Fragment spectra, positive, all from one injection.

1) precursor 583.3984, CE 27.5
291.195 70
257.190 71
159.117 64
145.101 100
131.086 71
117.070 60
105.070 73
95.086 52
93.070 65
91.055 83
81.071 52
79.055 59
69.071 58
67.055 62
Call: Tentative formulas, best first: C36H55O6+ (76% of fragment height). Under C36H55O6+: assigned ions: 291.195 C18H27O3+, 257.190 C18H25O+, 159.117 C12H15+, 145.101 C11H13+, 131.086 C10H11+, 117.070 C9H9+, 105.070 C8H9+, 95.086 C7H11+, 93.070 C7H9+, 91.055 C7H7+, 81.071 C6H9+, 79.055 C6H7+, 69.071 C5H9+, 67.055 C5H7+. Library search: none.

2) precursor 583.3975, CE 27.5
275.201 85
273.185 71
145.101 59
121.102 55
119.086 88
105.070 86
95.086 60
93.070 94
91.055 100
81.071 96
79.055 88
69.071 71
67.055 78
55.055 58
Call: By mass alone: 145.101 C11H13+, 121.102 C9H13+, 119.086 C9H11+, 105.070 C8H9+, 95.086 C7H11+, 93.070 C7H9+, 91.055 C7H7+. No confident formula. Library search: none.

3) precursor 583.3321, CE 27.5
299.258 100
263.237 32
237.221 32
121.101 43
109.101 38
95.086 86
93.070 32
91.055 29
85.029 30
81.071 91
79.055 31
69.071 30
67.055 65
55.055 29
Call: By mass alone: 121.101 C9H13+, 109.101 C8H13+, 95.086 C7H11+, 93.070 C7H9+, 91.055 C7H7+, 85.029 C4H5O2+. No confident formula. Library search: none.

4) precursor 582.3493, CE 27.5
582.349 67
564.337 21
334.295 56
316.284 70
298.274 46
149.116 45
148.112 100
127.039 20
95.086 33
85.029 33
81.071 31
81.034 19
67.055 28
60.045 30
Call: Tentative formulas, best first: C27H52NO12+ (68% of fragment height). If right, neutral C27H51NO12, [M+H]+. Under C27H52NO12+: fragment formulas: 564.337 C27H50NO11+, 334.295 C18H40NO4+, 316.284 C18H38NO3+, 298.274 C18H36NO2+, 148.112 C10H14N+, 127.039 C6H7O3+, 95.086 C7H11+, 85.029 C4H5O2+, 81.071 C6H9+, 81.034 C5H5O+, 67.055 C5H7+, 60.045 C2H6NO+. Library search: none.

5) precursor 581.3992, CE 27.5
581.398 100 C40H53O3+ (precursor)
221.154 54 C14H21O2+
167.107 43 C10H15O2+
157.101 42 C12H13+
145.101 42 C11H13+
133.101 65 C10H13+
121.101 56 C9H13+
119.086 53 C9H11+
107.086 33 C8H11+
105.070 64 C8H9+
95.086 35 C7H11+
93.070 45 C7H9+
91.055 39 C7H7+
81.071 33 C6H9+
Call: Ion C40H53O3+, likely [M+H]+ of C40H52O3; structure open.

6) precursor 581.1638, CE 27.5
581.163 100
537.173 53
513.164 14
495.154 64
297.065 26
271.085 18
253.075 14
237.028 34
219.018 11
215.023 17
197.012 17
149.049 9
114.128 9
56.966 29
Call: By mass alone: 114.128 C7H16N+. No confident formula. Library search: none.

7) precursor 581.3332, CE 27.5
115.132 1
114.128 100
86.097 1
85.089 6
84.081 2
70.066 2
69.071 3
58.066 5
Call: By mass alone: 114.128 C7H16N+. Tentative formulas, best first: C32H45N4O6+ (65% of fragment height). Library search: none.

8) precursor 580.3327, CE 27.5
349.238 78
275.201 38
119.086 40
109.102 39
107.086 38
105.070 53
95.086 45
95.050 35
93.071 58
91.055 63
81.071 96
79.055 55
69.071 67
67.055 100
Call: By mass alone: 119.086 C9H11+, 109.102 C8H13+, 107.086 C8H11+, 105.070 C8H9+, 95.086 C7H11+, 95.050 C6H7O+, 93.071 C7H9+. No confident formula. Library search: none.

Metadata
Organism listed for the study: Morus alba
Mass spectrometer: Q Exactive
Dataset: Reference metabolome of Morus alba, several tissues, redundant spectra removed
